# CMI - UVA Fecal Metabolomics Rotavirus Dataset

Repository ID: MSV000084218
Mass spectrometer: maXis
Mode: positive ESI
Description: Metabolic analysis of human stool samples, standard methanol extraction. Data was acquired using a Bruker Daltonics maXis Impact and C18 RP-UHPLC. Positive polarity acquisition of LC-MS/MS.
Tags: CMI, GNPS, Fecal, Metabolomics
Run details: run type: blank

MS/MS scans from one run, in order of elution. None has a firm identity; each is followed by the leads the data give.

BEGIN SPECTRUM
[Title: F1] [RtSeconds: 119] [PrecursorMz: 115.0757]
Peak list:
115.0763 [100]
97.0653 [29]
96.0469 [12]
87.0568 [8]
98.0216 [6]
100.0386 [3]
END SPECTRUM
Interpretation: Ion C6H11O2+, likely [M+H]+ of C6H10O2; structure open.

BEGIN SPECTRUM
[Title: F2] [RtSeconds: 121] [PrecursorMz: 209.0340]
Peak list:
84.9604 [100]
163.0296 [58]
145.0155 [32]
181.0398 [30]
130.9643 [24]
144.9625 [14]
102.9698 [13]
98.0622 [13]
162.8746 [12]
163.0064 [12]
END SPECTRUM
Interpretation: Precursor loses CO to 181.0398.

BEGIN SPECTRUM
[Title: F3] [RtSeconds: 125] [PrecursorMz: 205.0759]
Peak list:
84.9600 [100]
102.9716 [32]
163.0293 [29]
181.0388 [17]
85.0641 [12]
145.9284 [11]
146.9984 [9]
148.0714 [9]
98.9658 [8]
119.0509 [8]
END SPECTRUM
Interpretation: Precursor loses C3H6 to 163.0293.

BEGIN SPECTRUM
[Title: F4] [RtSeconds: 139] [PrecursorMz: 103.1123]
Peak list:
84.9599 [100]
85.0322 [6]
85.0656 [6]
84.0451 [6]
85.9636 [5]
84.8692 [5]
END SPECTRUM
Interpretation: Ion C6H15O+, likely [M+H]+ of C6H14O; structure open. Much of the strong signal is not assigned to this ion.

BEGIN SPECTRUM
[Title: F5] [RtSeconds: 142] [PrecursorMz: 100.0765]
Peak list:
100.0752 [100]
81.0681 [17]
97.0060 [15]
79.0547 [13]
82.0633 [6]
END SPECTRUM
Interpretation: Ion formula probably C5H10NO+. Possibly formed in the source.

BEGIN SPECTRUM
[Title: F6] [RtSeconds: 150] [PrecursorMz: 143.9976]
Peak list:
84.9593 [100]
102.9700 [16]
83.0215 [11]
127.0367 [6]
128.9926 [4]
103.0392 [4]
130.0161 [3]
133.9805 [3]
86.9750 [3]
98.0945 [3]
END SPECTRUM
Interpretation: Reads as inorganic or metal-containing ion.

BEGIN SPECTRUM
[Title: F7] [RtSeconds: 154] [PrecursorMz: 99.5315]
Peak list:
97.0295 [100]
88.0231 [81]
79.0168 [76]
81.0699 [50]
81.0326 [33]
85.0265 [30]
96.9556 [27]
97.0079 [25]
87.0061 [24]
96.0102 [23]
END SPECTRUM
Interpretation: Unknown.

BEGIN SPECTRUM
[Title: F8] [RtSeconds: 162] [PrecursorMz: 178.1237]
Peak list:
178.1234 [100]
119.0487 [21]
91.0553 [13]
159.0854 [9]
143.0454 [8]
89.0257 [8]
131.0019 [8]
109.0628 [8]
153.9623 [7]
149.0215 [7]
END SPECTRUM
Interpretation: Ion C11H16NO+, likely [M+H]+ of C11H15NO; structure open.

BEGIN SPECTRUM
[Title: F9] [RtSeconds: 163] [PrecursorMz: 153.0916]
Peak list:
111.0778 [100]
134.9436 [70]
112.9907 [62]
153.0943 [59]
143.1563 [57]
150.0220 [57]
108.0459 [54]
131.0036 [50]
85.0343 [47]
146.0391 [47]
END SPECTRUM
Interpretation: Ion formula probably C9H13O2+. Much of the strong signal is not assigned to this ion.

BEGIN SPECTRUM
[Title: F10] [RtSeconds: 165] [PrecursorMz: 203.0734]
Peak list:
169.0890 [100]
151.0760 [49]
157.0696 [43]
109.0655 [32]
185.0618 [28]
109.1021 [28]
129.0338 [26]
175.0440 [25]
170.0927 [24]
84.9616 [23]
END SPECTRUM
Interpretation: Precursor loses H2O to 185.0618. Small ions: 109.1021 C8H13+, 109.0655 C7H9O+.

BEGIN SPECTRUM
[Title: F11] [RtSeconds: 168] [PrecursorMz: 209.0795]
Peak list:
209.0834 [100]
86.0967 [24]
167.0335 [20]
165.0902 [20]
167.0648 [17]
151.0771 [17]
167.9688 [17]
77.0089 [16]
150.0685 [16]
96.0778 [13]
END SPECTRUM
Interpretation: Precursor loses C3H6 to 167.0335, CO2 to 165.0902.

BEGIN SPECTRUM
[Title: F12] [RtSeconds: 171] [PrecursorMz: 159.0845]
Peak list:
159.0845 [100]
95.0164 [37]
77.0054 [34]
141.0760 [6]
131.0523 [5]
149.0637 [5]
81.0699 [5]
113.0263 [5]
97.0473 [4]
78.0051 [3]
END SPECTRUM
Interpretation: Composition C8H15OS+; not identified further.

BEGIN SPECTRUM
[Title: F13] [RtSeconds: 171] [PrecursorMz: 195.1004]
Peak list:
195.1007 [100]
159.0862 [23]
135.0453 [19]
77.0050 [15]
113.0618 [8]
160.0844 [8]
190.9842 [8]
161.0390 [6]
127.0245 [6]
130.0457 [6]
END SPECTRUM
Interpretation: Not annotated.

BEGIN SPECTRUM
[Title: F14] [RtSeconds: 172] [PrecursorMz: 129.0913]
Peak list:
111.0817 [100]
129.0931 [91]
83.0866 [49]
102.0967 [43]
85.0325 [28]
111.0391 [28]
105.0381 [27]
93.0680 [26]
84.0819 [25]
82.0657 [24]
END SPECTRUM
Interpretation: Precursor loses H2O to 111.0817, CH2O2 to 83.0866. Small ions: 84.0819 C5H10N+, 83.0866 C6H11+, 82.0657 C5H8N+. Often a marker: 84.0819 (lysine or pipecolate immonium); isomers are possible.

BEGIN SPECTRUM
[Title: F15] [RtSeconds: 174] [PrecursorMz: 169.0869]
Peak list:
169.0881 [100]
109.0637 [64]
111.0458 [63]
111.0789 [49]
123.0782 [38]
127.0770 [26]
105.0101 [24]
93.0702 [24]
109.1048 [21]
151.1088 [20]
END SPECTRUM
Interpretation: Precursor loses C2H2O to 127.0770. Small ions: 93.0702 C7H9+.

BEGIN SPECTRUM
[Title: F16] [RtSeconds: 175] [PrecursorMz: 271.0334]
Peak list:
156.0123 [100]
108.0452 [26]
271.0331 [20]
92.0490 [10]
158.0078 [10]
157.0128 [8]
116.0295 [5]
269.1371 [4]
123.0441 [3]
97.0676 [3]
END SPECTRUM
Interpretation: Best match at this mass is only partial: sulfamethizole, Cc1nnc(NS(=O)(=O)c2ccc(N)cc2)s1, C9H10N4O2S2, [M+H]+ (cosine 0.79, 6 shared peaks). Small ions: 108.0452 C6H6NO+, 92.0490 C6H6N+.

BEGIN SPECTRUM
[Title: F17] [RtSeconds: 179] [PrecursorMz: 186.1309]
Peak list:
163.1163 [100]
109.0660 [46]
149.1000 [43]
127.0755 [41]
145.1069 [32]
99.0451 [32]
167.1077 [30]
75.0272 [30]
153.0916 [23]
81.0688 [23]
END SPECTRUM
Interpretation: Not annotated.

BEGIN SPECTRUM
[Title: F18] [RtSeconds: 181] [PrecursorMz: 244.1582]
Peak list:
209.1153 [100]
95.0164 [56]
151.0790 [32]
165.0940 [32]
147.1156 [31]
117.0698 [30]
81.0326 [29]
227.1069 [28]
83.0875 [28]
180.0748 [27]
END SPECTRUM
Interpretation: Unassigned.

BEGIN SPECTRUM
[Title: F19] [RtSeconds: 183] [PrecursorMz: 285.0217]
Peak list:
156.0125 [100] "C6H6NO2S+"
108.0449 [25] "C6H6NO+"
141.0553 [11]
95.0878 [9]
157.0110 [7]
251.1266 [7]
81.0704 [7] "C6H9+"
283.1489 [7]
95.0454 [6]
164.9867 [6]
END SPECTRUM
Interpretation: Tentatively Sulfachloropyridazine, Nc1ccc(S(=O)(=O)Nc2ccc(Cl)nn2)cc1 (C10H9ClN4O2S, [M+H]+). Class: Benzene and substituted derivatives.
Candidates for C10H9ClN4O2S [M+H]+, with the chance of each: Sulfachloropyridazine, Nc1ccc(S(=O)(=O)Nc2ccc(Cl)nn2)cc1, p=58%; Sulfaclozine, Nc1ccc(S(=O)(=O)Nc2cncc(Cl)n2)cc1, p=36%; something else, p=6%

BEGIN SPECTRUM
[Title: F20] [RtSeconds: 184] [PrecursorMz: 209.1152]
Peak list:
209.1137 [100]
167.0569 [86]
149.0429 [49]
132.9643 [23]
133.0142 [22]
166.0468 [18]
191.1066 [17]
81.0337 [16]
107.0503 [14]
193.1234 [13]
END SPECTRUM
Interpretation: No annotation.

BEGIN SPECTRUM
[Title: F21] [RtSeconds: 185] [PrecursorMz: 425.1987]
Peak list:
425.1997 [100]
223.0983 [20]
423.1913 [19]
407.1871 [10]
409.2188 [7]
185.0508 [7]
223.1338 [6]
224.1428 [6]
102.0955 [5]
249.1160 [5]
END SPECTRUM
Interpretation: Precursor loses H2O to 407.1871.

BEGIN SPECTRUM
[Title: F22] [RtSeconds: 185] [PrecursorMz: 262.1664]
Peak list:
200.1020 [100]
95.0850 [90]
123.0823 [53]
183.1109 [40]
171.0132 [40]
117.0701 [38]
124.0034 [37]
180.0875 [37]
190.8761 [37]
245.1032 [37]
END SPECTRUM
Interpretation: Small ions: 95.0850 C7H11+.

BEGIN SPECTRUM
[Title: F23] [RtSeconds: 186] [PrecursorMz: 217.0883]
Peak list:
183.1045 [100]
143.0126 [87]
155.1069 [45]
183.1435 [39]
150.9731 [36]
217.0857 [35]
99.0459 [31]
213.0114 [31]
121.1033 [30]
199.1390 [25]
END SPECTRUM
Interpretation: Unknown.

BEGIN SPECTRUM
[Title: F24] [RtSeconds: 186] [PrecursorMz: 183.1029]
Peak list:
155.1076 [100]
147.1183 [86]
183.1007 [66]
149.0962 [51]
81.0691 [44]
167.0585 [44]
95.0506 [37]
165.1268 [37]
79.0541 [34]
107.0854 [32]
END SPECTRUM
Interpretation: Ion formula probably C10H15O3+.

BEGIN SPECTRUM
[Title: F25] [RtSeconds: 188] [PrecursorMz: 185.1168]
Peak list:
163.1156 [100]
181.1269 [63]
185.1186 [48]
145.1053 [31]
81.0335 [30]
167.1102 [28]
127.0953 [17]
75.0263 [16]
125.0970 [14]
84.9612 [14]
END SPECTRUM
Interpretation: Ion formula probably C10H17O3+. This scan alone may not settle the call. Much of the strong signal is not assigned to this ion.

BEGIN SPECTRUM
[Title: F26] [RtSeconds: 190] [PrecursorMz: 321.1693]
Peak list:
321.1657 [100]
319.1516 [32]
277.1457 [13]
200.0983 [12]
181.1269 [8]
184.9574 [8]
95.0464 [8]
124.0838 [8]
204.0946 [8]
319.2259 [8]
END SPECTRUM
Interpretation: No confident match or formula.

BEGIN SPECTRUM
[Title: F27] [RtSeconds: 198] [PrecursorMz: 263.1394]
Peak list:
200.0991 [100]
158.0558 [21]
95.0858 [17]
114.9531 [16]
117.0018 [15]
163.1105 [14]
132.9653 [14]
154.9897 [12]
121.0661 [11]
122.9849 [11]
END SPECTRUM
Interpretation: Small ions: 95.0858 C7H11+.

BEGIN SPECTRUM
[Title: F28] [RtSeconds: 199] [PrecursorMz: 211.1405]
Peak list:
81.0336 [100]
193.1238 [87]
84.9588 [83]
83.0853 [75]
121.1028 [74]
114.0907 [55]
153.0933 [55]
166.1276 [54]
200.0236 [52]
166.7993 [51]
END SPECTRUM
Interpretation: Small ions: 83.0853 C6H11+.

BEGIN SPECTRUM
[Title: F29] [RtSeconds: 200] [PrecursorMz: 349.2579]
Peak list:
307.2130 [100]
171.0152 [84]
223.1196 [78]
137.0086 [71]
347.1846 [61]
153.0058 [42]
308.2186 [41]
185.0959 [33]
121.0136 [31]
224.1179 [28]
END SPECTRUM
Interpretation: Unknown.

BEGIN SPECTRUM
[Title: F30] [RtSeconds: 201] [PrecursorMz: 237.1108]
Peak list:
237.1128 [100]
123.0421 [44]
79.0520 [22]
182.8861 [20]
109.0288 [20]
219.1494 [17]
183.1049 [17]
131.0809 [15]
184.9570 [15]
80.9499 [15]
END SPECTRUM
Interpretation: Small ions: 109.0288 C6H5O2+.
